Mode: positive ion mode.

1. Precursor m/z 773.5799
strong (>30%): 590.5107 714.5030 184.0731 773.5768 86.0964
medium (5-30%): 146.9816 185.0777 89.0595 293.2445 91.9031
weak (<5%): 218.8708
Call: By mass alone: 89.0595 C4H9O2+, 86.0964 C5H12N+. RT 10.0 min.

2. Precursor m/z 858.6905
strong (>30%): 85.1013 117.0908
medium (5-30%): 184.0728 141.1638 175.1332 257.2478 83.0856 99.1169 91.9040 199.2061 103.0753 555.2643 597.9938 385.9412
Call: By mass alone: 141.1638 C10H21+, 103.0753 C5H11O2+, 99.1169 C7H15+, 85.1013 C6H13+, 83.0856 C6H11+. RT 9.7 min.

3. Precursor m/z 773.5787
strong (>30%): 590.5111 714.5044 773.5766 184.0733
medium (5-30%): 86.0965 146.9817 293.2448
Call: Precursor loses C3H9N to 714.5044. By mass alone: 86.0965 C5H12N+. RT 9.9 min.

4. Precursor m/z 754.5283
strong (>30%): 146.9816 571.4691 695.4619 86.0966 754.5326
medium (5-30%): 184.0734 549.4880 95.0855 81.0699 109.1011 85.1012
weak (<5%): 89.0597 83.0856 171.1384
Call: By mass alone: 109.1011 C8H13+, 95.0855 C7H11+, 86.0966 C5H12N+, 85.1012 C6H13+, 81.0699 C6H9+. RT 10.1 min.

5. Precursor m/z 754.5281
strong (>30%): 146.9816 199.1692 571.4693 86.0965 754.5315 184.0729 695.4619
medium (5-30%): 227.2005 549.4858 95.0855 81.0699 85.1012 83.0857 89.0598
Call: By mass alone: 95.0855 C7H11+, 89.0598 C4H9O2+, 86.0965 C5H12N+, 85.1012 C6H13+, 83.0857 C6H11+, 81.0699 C6H9+. RT 10.0 min.

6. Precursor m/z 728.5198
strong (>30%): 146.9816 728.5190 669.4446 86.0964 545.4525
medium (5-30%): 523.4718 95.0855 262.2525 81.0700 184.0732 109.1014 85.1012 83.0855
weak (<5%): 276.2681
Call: Likely formula C38H76NO8P ([M+Na]+, ion C38H76NNaO8P+). Class: Glycerophospholipids. (p = 0.73). RT 9.9 min.
Assigned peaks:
- 728.5190 = C38H76NNaO8P+ (precursor)
- 669.4446 = C35H67NaO8P+ (loss of C3H9N)
- 545.4525 = C33H62NaO4+
- 276.2681 = C19H34N+
- 262.2525 = C18H32N+
- 146.9816 = C2H5NaO4P+
- 109.1014 = C8H13+
- 95.0855 = C7H11+
- 86.0964 = C5H12N+
- 85.1012 = C6H13+
- 83.0855 = C6H11+
- 81.0700 = C6H9+

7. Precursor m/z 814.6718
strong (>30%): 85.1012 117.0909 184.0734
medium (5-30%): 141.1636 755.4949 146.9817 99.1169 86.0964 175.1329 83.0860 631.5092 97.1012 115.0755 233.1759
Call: By mass alone: 141.1636 C10H21+, 117.0909 C6H13O2+, 115.0755 C6H11O2+, 99.1169 C7H15+, 97.1012 C7H13+, 86.0964 C5H12N+, 85.1012 C6H13+, 83.0860 C6H11+. RT 9.9 min.

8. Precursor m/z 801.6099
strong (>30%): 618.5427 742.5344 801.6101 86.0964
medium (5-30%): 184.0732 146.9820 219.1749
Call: Likely formula C42H87N2O8P ([M+Na]+, ion C42H87N2NaO8P+). Class: Sphingolipids. (p = 0.84). RT 9.8 min.
Assigned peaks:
- 801.6101 = C42H87N2NaO8P+ (precursor)
- 742.5344 = C39H78NNaO8P+ (loss of C3H9N)
- 219.1749 = C15H23O+
- 146.9820 = C2H5NaO4P+
- 86.0964 = C5H12N+

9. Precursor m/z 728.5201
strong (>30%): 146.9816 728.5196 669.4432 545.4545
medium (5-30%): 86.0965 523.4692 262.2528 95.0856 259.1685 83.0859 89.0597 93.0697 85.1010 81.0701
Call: Likely formula C38H76NO8P ([M+Na]+, ion C38H76NNaO8P+). (p = 0.71). RT 10.0 min.
Assigned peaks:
- 728.5196 = C38H76NNaO8P+ (precursor)
- 669.4432 = C35H67NaO8P+ (loss of C3H9N)
- 523.4692 = C31H64NaO4+
- 262.2528 = C18H32N+
- 259.1685 = C17H23O2+
- 146.9816 = C2H5NaO4P+
- 95.0856 = C7H11+
- 93.0697 = C7H9+
- 86.0965 = C5H12N+
- 85.1010 = C6H13+
- 83.0859 = C6H11+
- 81.0701 = C6H9+

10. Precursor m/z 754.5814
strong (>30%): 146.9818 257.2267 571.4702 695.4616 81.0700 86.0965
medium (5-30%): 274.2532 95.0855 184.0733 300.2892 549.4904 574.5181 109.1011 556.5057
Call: Ion formula probably C43H80NO9+. Class: Sphingolipids. (p = 0.87). RT 10.2 min.
Assigned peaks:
- 574.5181 = C37H68NO3+
- 300.2892 = C18H38NO2+
- 274.2532 = C19H32N+
- 257.2267 = C19H29+
- 184.0733 = C9H12O4+•
- 109.1011 = C8H13+
- 95.0855 = C7H11+
- 86.0965 = C5H12N+
- 81.0700 = C6H9+

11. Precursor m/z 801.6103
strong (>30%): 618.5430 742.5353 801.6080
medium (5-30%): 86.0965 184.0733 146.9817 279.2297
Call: Likely formula C42H87N2O8P ([M+Na]+, ion C42H87N2NaO8P+). Class: Sphingolipids. (p = 0.84). RT 9.7 min.
Assigned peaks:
- 801.6080 = C42H87N2NaO8P+ (precursor)
- 742.5353 = C39H78NNaO8P+ (loss of C3H9N)
- 279.2297 = C16H32NaO2+
- 146.9817 = C2H5NaO4P+
- 86.0965 = C5H12N+

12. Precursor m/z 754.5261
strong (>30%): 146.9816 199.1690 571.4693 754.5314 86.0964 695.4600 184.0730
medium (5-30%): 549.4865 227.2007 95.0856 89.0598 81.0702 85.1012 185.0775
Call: By mass alone: 95.0856 C7H11+, 89.0598 C4H9O2+, 86.0964 C5H12N+, 85.1012 C6H13+, 81.0702 C6H9+. RT 10.0 min.

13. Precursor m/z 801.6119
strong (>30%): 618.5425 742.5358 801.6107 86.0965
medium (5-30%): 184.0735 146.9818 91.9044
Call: Likely formula C42H87N2O8P ([M+Na]+, ion C42H87N2NaO8P+). Class: Sphingolipids. (p = 0.84). RT 9.8 min.
Assigned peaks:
- 801.6107 = C42H87N2NaO8P+ (precursor)
- 742.5358 = C39H78NNaO8P+ (loss of C3H9N)
- 146.9818 = C2H5NaO4P+
- 86.0965 = C5H12N+

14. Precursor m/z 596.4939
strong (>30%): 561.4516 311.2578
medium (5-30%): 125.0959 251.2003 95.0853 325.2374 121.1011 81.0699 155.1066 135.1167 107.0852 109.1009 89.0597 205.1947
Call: By mass alone: 155.1066 C9H15O2+, 135.1167 C10H15+, 125.0959 C8H13O+, 121.1011 C9H13+, 109.1009 C8H13+, 107.0852 C8H11+, 95.0853 C7H11+, 89.0597 C4H9O2+, 81.0699 C6H9+. RT 10.0 min.

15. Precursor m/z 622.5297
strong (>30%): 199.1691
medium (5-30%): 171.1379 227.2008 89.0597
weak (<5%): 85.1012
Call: By mass alone: 171.1379 C10H19O2+, 89.0597 C4H9O2+. Tentative formulas, best first: C40H68N3O2+ 0.26. RT 10.2 min.

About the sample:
Species: Tunicata
Acquired on: Q Exactive
Preparation in this study: Frozen tunicate tissue extracted with dichloromethane-methanol (2:1); reverse phase C18 LC, ESI positive, Q Exactive.
Extract: dichloromethane-methanol (2:1)
Strain: Didemnum sp - Orange
Method: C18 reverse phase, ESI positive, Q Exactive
Material: tunicate tissue
Project: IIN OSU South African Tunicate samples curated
